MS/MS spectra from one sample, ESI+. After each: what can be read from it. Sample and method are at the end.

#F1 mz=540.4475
89.0598 999
133.0863 467
85.1013 428 C6H13+
177.1123 187
87.0442 123 C4H7O2+
117.0912 119 C6H13O2+
99.1168 73 C7H15+
183.2112 66 C13H27+
523.4233 59
97.1014 59 C7H13+
113.1326 58 C8H17+
111.1172 57 C8H15+
283.1752 52 C12H27O7+
341.2159 46
221.1389 46
315.2888 41
83.0857 38
323.2070 37
103.0755 37
301.2732 36
131.1068 36
147.1020 32
175.0971 31
Ion C28H62NO8+, likely [M+NH4]+ of C28H58O8; structure open. Class: Organooxygen compounds. Confidence 0.96.
Ranked candidates for C28H58O8 [M+NH4]+: CCCCCCCCCCCCCOCC(C)OCCOCCOCCOCCOCCOCCO, p=11% | none of these, p=89%

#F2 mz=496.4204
89.0598 999
133.0863 410
85.1013 334 C6H13+
257.2477 126 C16H33O2+
177.1124 110
87.0442 90 C4H7O2+
131.1071 77 C7H15O2+
297.1910 71 C13H29O7+
479.3940 68 C26H55O7+ (NH3 lost)
117.0912 64 C6H13O2+
97.1014 60 C7H13+
99.1169 56 C7H15+
221.1384 54
113.1327 48 C8H17+
111.1170 42 C8H15+
183.2115 36
315.2892 34
83.0855 33
[M+NH4]+ of C26H54O7; a weak lead is 3,6,9,12,15,18-Hexaoxadotriacontan-1-ol, CCCCCCCCCCCCCCOCCOCCOCCOCCOCCOCCO or something close to it. Class: Organooxygen compounds. Confidence 0.53.
Ranked candidates for C26H54O7 [M+NH4]+: 3,6,9,12,15,18-Hexaoxadotriacontan-1-ol, CCCCCCCCCCCCCCOCCOCCOCCOCCOCCOCCO, p=29% | CCCCCCCCCCCCOCCOCCOCCOCCOCC(C)OCC(C)O (in silico), p=4% | none of these, p=67%

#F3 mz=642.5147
89.0598 999 C4H9O2+
85.1013 536 C6H13+
133.0863 404 C6H13O3+
117.0913 231 C6H13O2+
87.0442 191 C4H7O2+
177.1124 141 C8H17O4+
221.1383 79 C10H21O5+
97.1012 65 C7H13+
113.1328 64 C8H17+
99.1170 64 C7H15+
315.2899 63 C19H39O3+
131.1070 63 C7H15O2+
183.2109 58 C13H27+
111.1170 58 C8H15+
161.1173 53 C8H17O3+
131.0708 53 C6H11O3+
127.1488 47 C9H19+
257.2483 46 C16H33O2+
83.0857 46 C6H11+
301.2744 32
Ion C33H72NO10+, likely [M+NH4]+ of C33H68O10; structure open. Class: Organooxygen compounds. Confidence 0.98.
Ranked candidates for C33H68O10 [M+NH4]+: CCCCCCCCCCCCOCCOCCOCCOCCOCCOCCOCCOCCOCCOC(C)C, p=17% | none of these, p=83%

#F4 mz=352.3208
335.2947 999 C22H39O2+ (NH3 lost)
81.0700 893 C6H9+
95.0856 801 C7H11+
109.1013 469 C8H13+
123.1170 323 C9H15+
83.0856 194 C6H11+
121.1013 184 C9H13+
352.3228 165 C22H42NO2+ (precursor)
317.2833 159
97.1012 151 C7H13+
135.1169 132 C10H15+
137.1328 126 C10H17+
127.1121 106 C8H15O+
93.0699 101 C7H9+
107.0858 97 C8H11+
79.0545 87 C6H7+
133.1015 73 C10H13+
149.1327 68 C11H17+
299.2727 66
111.1167 66 C8H15+
209.1910 64 C14H25O+
80.9480 59
90.9768 59
91.0539 53 C7H7+
119.0857 53 C9H11+
289.2898 52 C21H37+ (CH5NO2 lost)
151.1484 49 C11H19+
89.0598 46
A weak lead: FA 22:3, C22H38O2, [M+NH4]+. Confidence 0.54.

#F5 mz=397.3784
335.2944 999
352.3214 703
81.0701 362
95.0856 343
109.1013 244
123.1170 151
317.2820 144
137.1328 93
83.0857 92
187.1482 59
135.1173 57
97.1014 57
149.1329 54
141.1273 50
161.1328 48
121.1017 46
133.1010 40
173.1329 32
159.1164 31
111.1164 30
Losses from the precursor: C2H7N to 352.3214. Low-mass fragments fit 149.1329 C11H17+, 137.1328 C10H17+, 135.1173 C10H15+, 123.1170 C9H15+, 109.1013 C8H13+, 97.1014 C7H13+, 95.0856 C7H11+, 83.0857 C6H11+, 81.0701 C6H9+. Tentative formulas, best first: C24H49N2O2+ 0.24. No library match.

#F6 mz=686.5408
89.0598 999 C4H9O2+
85.1013 459 C6H13+
133.0863 353 C6H13O3+
117.0913 270 C6H13O2+
87.0441 165 C4H7O2+
177.1124 113 C8H17O4+
257.2481 104 C16H33O2+
111.1171 91 C8H15+
97.1013 88 C7H13+
161.1172 62 C8H17O3+
99.1169 58 C7H15+
301.2737 56 C18H37O3+
131.1070 51 C7H15O2+
113.1326 49 C8H17+
221.1382 46 C10H21O5+
83.0855 42 C6H11+
129.0910 37
131.0706 36
127.1483 34
183.2110 32
[M+NH4]+ of C35H72O11; a weak lead is CCCCCCCCCCCCCCCOCCOCCOCCOCCOCCOCCOCCOCCOCCOCCO or something close to it. Class: Organooxygen compounds. Confidence 0.52.

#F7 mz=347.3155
89.0597 999
151.0966 421 C6H15O4+
85.1013 334 C6H13+
103.0753 129 C5H11O2+
133.0860 74
87.0805 62 C5H11O+
97.1013 62 C7H13+
111.1173 43 C8H15+
165.1128 39
195.8785 37
Ion C20H43O4+, likely [M+H]+ of C20H42O4; structure open. Class: Organooxygen compounds. Confidence 0.95.
Ranked candidates for C20H42O4 [M+H]+: 2-[2-(2-tetradecoxyethoxy)ethoxy]ethanol, CCCCCCCCCCCCCCOCCOCCOCCO, p=16% | CCCCCCCCCCCCOCCOCC(C)OCC(C)O (in silico), p=5% | none of these, p=79%

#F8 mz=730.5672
89.0598 999 C4H9O2+
85.1013 529 C6H13+
133.0863 459 C6H13O3+
117.0912 337 C6H13O2+
87.0442 227 C4H7O2+
177.1123 158 C8H17O4+
184.0735 97
257.2472 91 C16H33O2+
111.1170 80 C8H15+
97.1012 78 C7H13+
161.1174 71 C8H17O3+
99.1170 55 C7H15+
113.1326 50 C8H17+
83.0856 48 C6H11+
221.1386 48 C10H21O5+
131.1071 47 C7H15O2+
301.2738 44 C18H37O3+
131.0705 42 C6H11O3+
127.1484 35
213.2213 35
129.0909 33
175.0962 31
183.2115 31
[M+NH4]+ of C37H76O12; a weak lead is CCCCCCCCCCCCCCCOCCOCCOCCOCCOCCOCCOCCOCCOCCOCCOCCO or something close to it. Class: Organooxygen compounds. Confidence 0.52.
Ranked candidates for C37H76O12 [M+NH4]+: CCCCCCCCCCCCCCCOCCOCCOCCOCCOCCOCCOCCOCCOCCOCCOCCO, p=41% | none of these, p=59%

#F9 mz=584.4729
89.0598 999 C4H9O2+
85.1013 405 C6H13+
133.0863 270 C6H13O3+
117.0912 175 C6H13O2+
257.2477 152 C16H33O2+
177.1124 136 C8H17O4+
87.0441 115 C4H7O2+
97.1013 94 C7H13+
301.2740 68 C18H37O3+
99.1167 60 C7H15+
131.1070 57 C7H15O2+
111.1170 57 C8H15+
161.1173 47 C8H17O3+
83.0857 39
113.1328 34
213.2218 33
221.1381 31
[M+NH4]+ of C30H62O9; a weak lead is CCCCCCCCOCCOCCOCCOCCOCCOCCOCCOCCOCCCCCC or something close to it. Class: Organooxygen compounds. Confidence 0.52.

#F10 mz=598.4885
89.0597 999
85.1013 985 C6H13+
133.0864 552
117.0912 297 C6H13O2+
177.1124 245
87.0441 233 C4H7O2+
109.1012 160 C8H13+
111.1169 139 C8H15+
113.1327 130 C8H17+
99.1170 128 C7H15+
131.1070 121 C7H15O2+
315.2879 118
271.2629 111 C17H35O2+
97.1012 104 C7H13+
183.2114 82 C13H27+
283.1751 79 C12H27O7+
161.1172 79 C8H17O3+
598.4922 77 C31H68NO9+ (precursor)
127.1485 72 C9H19+
221.1374 72
157.1014 59 C12H13+
119.0855 55 C9H11+
83.0856 55 C6H11+
318.3317 52
175.1317 50
131.0705 48 C6H11O3+
183.1175 47 C14H15+
147.0799 46 C10H11O+
Ion C31H68NO9+, likely [M+NH4]+ of C31H64O9; structure open. Class: Organooxygen compounds. Confidence 0.95.
Ranked candidates for C31H64O9 [M+NH4]+: CCCCCCCCCCCCOCCOCCOCCOCCOCCOCCOCCOCCOC(C)C, p=9% | CCCCCCCCCCCCOCC(C)OCC(C)OCC(C)OCCOCCOCCOCCOCCO, p=4% | none of these, p=87%

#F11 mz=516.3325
133.1015 999 C10H13+
149.0963 270 C10H13O+
171.1017 182 C9H15O3+
189.1124 148 C9H17O4+
153.0911 107 C9H13O2+
91.0542 88 C7H7+
111.0806 79 C7H11O+
85.0649 70 C5H9O+
127.0756 52 C7H11O2+
109.0650 37
147.0806 35
81.0701 32
Tentative composition C30H46NO6+. This scan alone may not settle the call. Confidence 0.75.

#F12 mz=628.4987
89.0598 999 C4H9O2+
85.1013 397 C6H13+
133.0862 394 C6H13O3+
117.0912 205 C6H13O2+
87.0442 159 C4H7O2+
177.1123 116 C8H17O4+
257.2468 64
97.1011 62 C7H13+
111.1169 59 C8H15+
113.1324 55 C8H17+
301.2731 55
131.0706 46 C6H11O3+
99.1168 45 C7H15+
129.0912 44 C7H13O2+
161.1176 39
213.2215 36
221.1385 36
83.0858 34
131.1071 33
628.5041 31 C32H70NO10+ (precursor)
[M+NH4]+ of C32H66O10; a weak lead is CCCCCCCCCCCCCCOCCOCCOCCOCCOCCOCCOCCOCCOCCO or something close to it. Class: Organooxygen compounds. Confidence 0.52.

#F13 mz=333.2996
89.0598 999
85.1013 305 C6H13+
151.0967 290 C6H15O4+
133.0865 72
107.0703 61 C4H11O3+
87.0442 46 C4H7O2+
318.3797 41
91.0545 38
131.1071 34
92.0574 31
83.0859 31
[M+H]+ of C19H40O4; a weak lead is 2-[2-(2-tridecoxyethoxy)ethoxy]ethanol, CCCCCCCCCCCCCOCCOCCOCCO or something close to it. Class: Organooxygen compounds. Confidence 0.61.
Ranked candidates for C19H40O4 [M+H]+: 2-[2-(2-tridecoxyethoxy)ethoxy]ethanol, CCCCCCCCCCCCCOCCOCCOCCO, p=61% | 2-[2-[2-(11-methyldodecoxy)ethoxy]ethoxy]ethanol, CC(C)CCCCCCCCCCOCCOCCOCCO, p=4% | none of these, p=35%

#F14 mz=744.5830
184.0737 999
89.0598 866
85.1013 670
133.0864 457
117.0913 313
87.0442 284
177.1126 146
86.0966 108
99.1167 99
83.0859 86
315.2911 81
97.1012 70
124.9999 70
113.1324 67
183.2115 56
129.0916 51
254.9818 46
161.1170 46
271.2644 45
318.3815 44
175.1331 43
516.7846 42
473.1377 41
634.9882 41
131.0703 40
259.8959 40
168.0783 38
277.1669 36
Low-mass fragments fit 133.0864 C6H13O3+, 129.0916 C7H13O2+, 117.0913 C6H13O2+, 113.1324 C8H17+, 99.1167 C7H15+, 97.1012 C7H13+, 89.0598 C4H9O2+, 87.0442 C4H7O2+, 86.0966 C5H12N+, 85.1013 C6H13+, 83.0859 C6H11+. No formula scored well. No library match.

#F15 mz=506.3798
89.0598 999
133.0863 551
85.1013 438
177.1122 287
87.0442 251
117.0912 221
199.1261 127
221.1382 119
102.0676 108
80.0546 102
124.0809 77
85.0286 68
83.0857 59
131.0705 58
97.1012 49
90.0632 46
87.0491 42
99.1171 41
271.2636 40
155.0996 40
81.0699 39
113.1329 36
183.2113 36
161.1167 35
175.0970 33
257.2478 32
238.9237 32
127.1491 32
Low-mass fragments fit 133.0863 C6H13O3+, 131.0705 C6H11O3+, 117.0912 C6H13O2+, 89.0598 C4H9O2+, 87.0442 C4H7O2+, 85.1013 C6H13+, 85.0286 C4H5O2+, 83.0857 C6H11+. No formula scored well. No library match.

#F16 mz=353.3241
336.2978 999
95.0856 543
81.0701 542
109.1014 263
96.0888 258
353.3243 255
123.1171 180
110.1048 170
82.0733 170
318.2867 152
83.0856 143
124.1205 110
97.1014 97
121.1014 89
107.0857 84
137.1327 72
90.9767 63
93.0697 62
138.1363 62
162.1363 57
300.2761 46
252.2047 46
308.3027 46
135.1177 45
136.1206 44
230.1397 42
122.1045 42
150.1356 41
The ion is C22H42NO2+. What was isolated is the M+1 isotope of that ion.

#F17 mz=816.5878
184.0737 999
86.0965 349 C5H12N+
757.5139 266 C43H75NaO7P+ (C3H9N lost)
146.9820 260 C2H5NaO4P+
633.5231 144
816.5862 93 C46H84NNaO7P+ (precursor)
85.1012 84 C6H13+
185.0772 75
186.0777 41
125.0002 34
611.5380 30
Tentative composition C46H84NNaO7P+. Class: Glycerophospholipids. Confidence 0.57.

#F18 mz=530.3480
133.1015 999 C10H13+
149.0963 217 C10H13O+
171.1016 180 C9H15O3+
189.1123 160 C9H17O4+
153.0911 85 C9H13O2+
91.0542 73 C7H7+
111.0806 64 C7H11O+
85.0649 52 C5H9O+
127.0756 51 C7H11O2+
147.0807 35
485.2893 34
Ion C31H48NO6+, likely [M+NH4]+ of C31H44O6; structure open. Class: Benzene and substituted derivatives. Confidence 0.90.

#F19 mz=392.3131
262.1778 999 C14H25NNaO2+
149.0235 449
150.0267 243
276.1938 208 C15H27NNaO2+
81.0187 164
374.3033 109 C22H41NNaO2+ (H2O lost)
94.0263 105 C3H5NNaO+
178.1203 62 C9H17NNaO+
192.1360 60 C10H19NNaO+
236.1620 58 C12H23NNaO2+
221.1745 55
250.1782 53 C13H25NNaO2+
167.0334 51
164.1047 49 C8H15NNaO+
136.0738 45 C6H11NNaO+
150.0889 43 C7H13NNaO+
206.1521 31
Ion C22H43NNaO3+, likely [M+Na]+ of C22H43NO3; structure open. This scan alone may not settle the call. Confidence 0.74.

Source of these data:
MS platform: Q Exactive
Preparation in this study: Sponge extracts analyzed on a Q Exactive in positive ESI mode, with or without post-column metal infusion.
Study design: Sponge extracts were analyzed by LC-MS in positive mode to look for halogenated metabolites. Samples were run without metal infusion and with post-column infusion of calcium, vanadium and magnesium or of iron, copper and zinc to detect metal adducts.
This injection: material: sponge extract; method: positive mode, V/Ca/Mg infusion
Project: 06102022 QE pos-mode
Tags: sponge, metal, halogen
